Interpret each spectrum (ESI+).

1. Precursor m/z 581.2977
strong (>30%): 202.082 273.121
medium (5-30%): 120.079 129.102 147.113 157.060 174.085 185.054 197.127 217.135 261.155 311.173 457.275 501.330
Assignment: Neutral losses: HPO3 to 501.330. By mass alone: 157.060 C6H9N2O3+, 129.102 C6H13N2O+. No formula scored well. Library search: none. Observed at 1.8 min.

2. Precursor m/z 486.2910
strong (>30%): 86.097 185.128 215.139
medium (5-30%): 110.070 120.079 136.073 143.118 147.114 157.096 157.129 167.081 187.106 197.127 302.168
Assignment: Likely formula C22H39N5O7 ([M+H]+, ion C22H40N5O7+). This scan alone may not settle the call. Observed at 1.8 min.

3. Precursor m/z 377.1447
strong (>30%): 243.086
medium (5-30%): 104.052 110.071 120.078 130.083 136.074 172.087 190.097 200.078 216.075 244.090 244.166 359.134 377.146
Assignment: Fragment formulas: 359.134 C17H19N4O5+, 216.075 C11H10N3O2+, 172.087 C10H10N3+, 110.071 C5H8N3+. Tentatively Riboflavin, Cc1cc2nc3c(=O)[nH]c(=O)nc-3n(CC(O)C(O)C(O)CO)c2cc1C (C17H20N4O6, [M+H]+). Observed at 1.9 min.
Candidates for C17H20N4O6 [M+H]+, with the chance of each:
- 61% Riboflavin, Cc1cc2nc3c(=O)[nH]c(=O)nc-3n(CC(O)C(O)C(O)CO)c2cc1C
- 11% Cc1cc2nc(-c3nnco3)c(=O)n(CC(O)C(O)C(O)CO)c2cc1C
- 7% Cc1cc2nc3[nH]c(=O)n(CC(O)C(O)C(O)CO)c(=O)c3nc2cc1C
- 5% Cc1cccc2c1nc1c(=O)n(C)c(=O)nc-1n2CC(O)C(O)C(O)CO
- 16% something else

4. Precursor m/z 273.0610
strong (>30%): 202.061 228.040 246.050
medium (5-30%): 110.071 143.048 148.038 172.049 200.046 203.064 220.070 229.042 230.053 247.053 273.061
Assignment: Neutral losses: HCN to 246.050, CH3NO to 228.040. Tentative composition C12H9N4O4+. This scan alone may not settle the call. Observed at 1.9 min.

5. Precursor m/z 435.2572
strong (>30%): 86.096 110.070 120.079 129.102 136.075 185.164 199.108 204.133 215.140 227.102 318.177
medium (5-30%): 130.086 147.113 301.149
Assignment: Tentative composition C22H35N4O5+. This scan alone may not settle the call. Observed at 1.9 min.

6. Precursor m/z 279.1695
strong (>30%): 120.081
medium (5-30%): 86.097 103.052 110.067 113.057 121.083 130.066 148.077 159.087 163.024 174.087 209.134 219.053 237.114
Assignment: Peaks explained: 120.081 C8H10N+, 86.097 C5H12N+. Likely formula C15H22N2O3 ([M+H]+, ion C15H23N2O3+). Some main peaks are unassigned, so the spectrum may be mixed. Observed at 1.9 min.

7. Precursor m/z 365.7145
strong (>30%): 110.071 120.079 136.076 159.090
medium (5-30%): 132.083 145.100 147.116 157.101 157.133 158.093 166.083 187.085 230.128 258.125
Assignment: By mass alone: 159.090 C10H11N2+, 145.100 C11H13+, 136.076 C8H10NO+. Often a marker: 159.090 (tryptophan immonium), 136.076 (tyrosine immonium); isomers are possible. No formula scored well. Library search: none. Observed at 1.9 min.

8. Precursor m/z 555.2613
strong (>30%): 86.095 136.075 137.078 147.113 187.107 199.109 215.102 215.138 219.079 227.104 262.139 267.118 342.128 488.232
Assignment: By mass alone: 136.075 C8H10NO+. Often a marker: 136.075 (tyrosine immonium); isomers are possible. No formula scored well. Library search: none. Observed at 1.9 min.

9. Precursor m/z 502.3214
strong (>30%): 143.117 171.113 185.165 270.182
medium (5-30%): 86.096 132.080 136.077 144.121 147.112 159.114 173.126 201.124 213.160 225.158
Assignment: Tentative composition C23H44N5O7+. This scan alone may not settle the call. Observed at 1.9 min.

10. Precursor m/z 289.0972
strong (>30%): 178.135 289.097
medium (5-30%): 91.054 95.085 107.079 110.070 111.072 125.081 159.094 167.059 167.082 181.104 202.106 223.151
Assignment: Tentative composition C18H13N2O2+. This scan alone may not settle the call. Observed at 2.0 min.

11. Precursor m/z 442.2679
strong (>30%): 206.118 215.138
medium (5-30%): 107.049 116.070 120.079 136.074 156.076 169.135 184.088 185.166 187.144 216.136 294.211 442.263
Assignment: Tentative composition C25H36N3O4+. This scan alone may not settle the call. Observed at 2.0 min.

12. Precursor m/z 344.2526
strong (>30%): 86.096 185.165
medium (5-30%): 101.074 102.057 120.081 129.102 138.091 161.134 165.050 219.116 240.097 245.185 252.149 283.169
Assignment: Tentative composition C17H34N3O4+. This scan alone may not settle the call. Observed at 2.0 min.

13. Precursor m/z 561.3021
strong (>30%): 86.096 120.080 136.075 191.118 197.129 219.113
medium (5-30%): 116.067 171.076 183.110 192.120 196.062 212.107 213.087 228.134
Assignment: Tentative composition C27H41N6O7+. The call may need more than this one scan. Observed at 2.0 min.
Candidates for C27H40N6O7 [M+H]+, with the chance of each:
- 8% CC(C)CC(NC(=O)CN)C(=O)NC(CCC(N)=O)C(=O)NC(Cc1ccccc1)C(=O)N1CCCC1C(=O)O (in silico)
- 3% CCC(C)C(NC(=O)CN)C(=O)NC(CCC(N)=O)C(=O)NC(Cc1ccccc1)C(=O)N1CCCC1C(=O)O (in silico)
- 89% something else

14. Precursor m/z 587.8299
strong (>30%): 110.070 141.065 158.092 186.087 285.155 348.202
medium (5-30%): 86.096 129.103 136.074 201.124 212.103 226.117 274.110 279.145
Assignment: By mass alone: 141.065 C6H9N2O2+, 110.070 C5H8N3+, 86.096 C5H12N+. Often a marker: 110.070 (histidine immonium), 86.096 (leucine or isoleucine immonium); isomers are possible. No formula scored well. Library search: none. Observed at 2.0 min.

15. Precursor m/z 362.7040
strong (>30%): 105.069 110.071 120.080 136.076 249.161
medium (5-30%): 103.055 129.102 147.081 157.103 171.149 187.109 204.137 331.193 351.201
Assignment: By mass alone: 129.102 C6H13N2O+, 120.080 C8H10N+, 105.069 C8H9+. Often a marker: 120.080 (phenylalanine immonium); isomers are possible. No formula scored well. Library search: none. Observed at 2.0 min.

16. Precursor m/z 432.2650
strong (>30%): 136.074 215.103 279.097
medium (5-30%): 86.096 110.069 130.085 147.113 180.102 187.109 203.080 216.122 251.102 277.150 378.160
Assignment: By mass alone: 147.113 C6H15N2O2+, 86.096 C5H12N+. Often a marker: 86.096 (leucine or isoleucine immonium); isomers are possible. No formula scored well. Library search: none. Observed at 2.0 min.

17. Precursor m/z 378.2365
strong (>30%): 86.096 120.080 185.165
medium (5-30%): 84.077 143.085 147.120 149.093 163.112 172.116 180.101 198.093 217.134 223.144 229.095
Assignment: The ion is C20H32N3O4+. This scan alone may not settle the call. Observed at 2.1 min.

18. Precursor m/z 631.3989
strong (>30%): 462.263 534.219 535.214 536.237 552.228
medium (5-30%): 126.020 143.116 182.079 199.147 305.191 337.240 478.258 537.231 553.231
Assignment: Tentative composition C29H55N6O9+. This scan alone may not settle the call. Some main peaks are unassigned, so the spectrum may be mixed. Observed at 2.1 min.

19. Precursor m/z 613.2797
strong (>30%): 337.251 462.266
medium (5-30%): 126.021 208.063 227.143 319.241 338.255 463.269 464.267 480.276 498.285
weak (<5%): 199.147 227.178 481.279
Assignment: [M+NH4]+ of C26H45NO10S2; a weak lead is 3-Sulfocholyltaurine, CC(CCC(=O)NCCS(=O)(=O)O)C1CCC2C3C(O)CC4CC(OS(=O)(=O)O)CCC4(C)C3CC(O)C12C or something close to it. Observed at 2.1 min.
Candidates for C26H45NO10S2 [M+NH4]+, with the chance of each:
- 28% 3-Sulfocholyltaurine, CC(CCC(=O)NCCS(=O)(=O)O)C1CCC2C3C(O)CC4CC(OS(=O)(=O)O)CCC4(C)C3CC(O)C12C
- 14% CC(CCC(=O)NCCS(=O)(=O)O)C1CCC2C3C(OS(=O)(=O)O)CC4CC(O)CCC4(C)C3CC(O)C12C
- 3% CC(CCC(=O)NCCS(=O)(=O)O)C1CCC2C3C(O)CC4CC(O)CCC4(C)C3CC(OS(=O)(=O)O)C12C (in silico)
- 55% something else

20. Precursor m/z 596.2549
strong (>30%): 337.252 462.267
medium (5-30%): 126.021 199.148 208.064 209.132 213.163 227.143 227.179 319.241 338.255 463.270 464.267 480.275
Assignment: [M+H]+ of C26H45NO10S2; a weak lead is 3-Sulfocholyltaurine, CC(CCC(=O)NCCS(=O)(=O)O)C1CCC2C3C(O)CC4CC(OS(=O)(=O)O)CCC4(C)C3CC(O)C12C or something close to it. Observed at 2.1 min.
Candidates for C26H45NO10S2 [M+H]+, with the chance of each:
- 40% 3-Sulfocholyltaurine, CC(CCC(=O)NCCS(=O)(=O)O)C1CCC2C3C(O)CC4CC(OS(=O)(=O)O)CCC4(C)C3CC(O)C12C
- 13% CC(CCC(=O)NCCS(=O)(=O)O)C1CCC2C3C(OS(=O)(=O)O)CC4CC(O)CCC4(C)C3CC(O)C12C
- 6% CC(CCC(=O)NCCS(=O)(=O)O)C1CCC2C3C(OS(=O)(=O)O)C(O)C4CC(O)CCC4(C)C3CCC12C
- 41% something else

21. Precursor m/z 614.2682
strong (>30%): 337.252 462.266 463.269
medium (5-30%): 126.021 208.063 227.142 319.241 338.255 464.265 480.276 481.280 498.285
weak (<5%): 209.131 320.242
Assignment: Tentative composition C26H48NO11S2+. This ion alone may not settle the call. Observed at 2.1 min.

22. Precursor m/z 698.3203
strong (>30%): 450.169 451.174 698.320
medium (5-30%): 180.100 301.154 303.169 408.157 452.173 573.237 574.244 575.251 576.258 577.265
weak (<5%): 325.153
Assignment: Fragment formulas: 575.251 C28H39N4O7S+, 303.169 C17H23N2O3+. Likely formula C35H47N5O8S ([M+H]+, ion C35H48N5O8S+). Observed at 2.2 min.

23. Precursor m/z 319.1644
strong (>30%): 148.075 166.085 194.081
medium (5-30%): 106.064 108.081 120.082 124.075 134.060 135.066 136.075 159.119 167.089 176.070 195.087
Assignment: Fragments: 194.081 C10H12NO3+, 176.070 C10H10NO2+, 166.085 C9H12NO2+, 148.075 C9H10NO+, 134.060 C8H8NO+, 106.064 C7H8N+. Likely formula C17H22N2O4 ([M+H]+, ion C17H23N2O4+). Observed at 2.2 min.

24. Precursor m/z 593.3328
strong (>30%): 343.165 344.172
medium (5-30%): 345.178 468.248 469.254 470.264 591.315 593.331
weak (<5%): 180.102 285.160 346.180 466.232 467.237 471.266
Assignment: Likely formula C33H44N4O6 ([M+H]+, ion C33H45N4O6+). Observed at 2.2 min.
Candidates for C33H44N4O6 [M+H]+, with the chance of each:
- 12% CCC1=C(C)C(=O)NC1CC1=NC(=Cc2[nH]c(CC3NC(=O)C(CC)C3C)c(C)c2CCC(=O)O)C(CCC(=O)O)=C1C (in silico)
- 4% CCC=C(C)C(Cc1[nH]c(C=C2N=C(CC3NC(=O)C(C)=C3CC)C(C)=C2CCC(=O)O)c(CCC(=O)O)c1C)NC=O
- 84% something else

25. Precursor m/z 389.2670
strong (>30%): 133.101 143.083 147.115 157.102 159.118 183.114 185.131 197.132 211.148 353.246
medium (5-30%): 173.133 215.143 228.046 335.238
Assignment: Neutral losses: 2 H2O to 353.246. The ion is C24H37O4+. This scan alone may not settle the call. Observed at 2.3 min.

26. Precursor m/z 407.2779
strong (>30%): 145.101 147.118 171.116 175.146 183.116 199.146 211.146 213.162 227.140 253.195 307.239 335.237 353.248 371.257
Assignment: Neutral losses: 2 H2O to 371.257. The ion is C24H39O5+. Observed at 2.3 min.

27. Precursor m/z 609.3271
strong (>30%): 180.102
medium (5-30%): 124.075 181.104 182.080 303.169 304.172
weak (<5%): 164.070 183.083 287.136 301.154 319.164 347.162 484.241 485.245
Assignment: Main product ions: 303.169 C17H23N2O3+, 180.102 C10H14NO2+, 124.075 C7H10NO+. Likely formula C33H44N4O7 ([M+H]+, ion C33H45N4O7+). Class: Tetrapyrroles and derivatives. Observed at 2.3 min.
Candidates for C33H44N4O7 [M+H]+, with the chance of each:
- 30% CCC1=C(C)C(Cc2[nH]c(Cc3[nH]c(CC4NC(=O)C(C)=C4CCO)c(C)c3CCC(=O)O)c(CCC(=O)O)c2C)NC1=O
- 4% CC=C1C(=O)NC(Cc2[nH]c(Cc3[nH]c(=CC4NC(=O)C(C)C4CC)c(=CO)c3CCC(=O)O)c(CCC(=O)O)c2C)C1C
- 4% CCC1C(=O)NC(Cc2[nH]c(Cc3[nH]c(C=C4NC(=O)C(C)C4CC)c(C)c3CCC(=O)O)c(CCC(=O)O)c2C)C1=CO
- 62% something else

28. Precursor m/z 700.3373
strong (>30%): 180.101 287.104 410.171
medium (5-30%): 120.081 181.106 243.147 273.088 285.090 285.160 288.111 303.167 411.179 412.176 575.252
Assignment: Main product ions: 285.160 C17H21N2O2+, 180.101 C10H14NO2+, 120.081 C8H10N+. Likely formula C35H49N5O8S ([M+H]+, ion C35H50N5O8S+). Observed at 2.3 min.
Candidates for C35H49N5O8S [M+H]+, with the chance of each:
- 6% CCC1=C(C)C(Cc2[nH]c(Cc3[nH]c(CC4NC(=O)C(C)=C4CC)c(C)c3CCC(=O)O)c(CCC(=O)NCCS(=O)(=O)O)c2C)NC1=O (in silico)
- 5% CCC1=C(C)C(Cc2[nH]c(Cc3[nH]c(CC4NC(=O)C(C)=C4CC)c(C)c3CCC(=O)NCCS(=O)(=O)O)c(CCC(=O)O)c2C)NC1=O (in silico)
- 89% something else

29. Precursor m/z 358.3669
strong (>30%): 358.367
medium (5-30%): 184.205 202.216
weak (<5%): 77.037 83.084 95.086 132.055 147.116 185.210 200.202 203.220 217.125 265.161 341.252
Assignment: Likely formula C22H48NO2 ([M]+, ion C22H48NO2+). This scan alone may not settle the call. Observed at 2.3 min.
Candidates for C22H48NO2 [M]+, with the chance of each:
- 12% C[N+](C)(CCCCCCCCCCO)CCCCCCCCCCO (in silico)
- 88% something else

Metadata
Sample origin: Mus musculus
Acquired on: impact
Material: feces
Genotype: ApoE knockout
Study: ApoE-Knockout Mice Hypoxia Antibiotics
Repository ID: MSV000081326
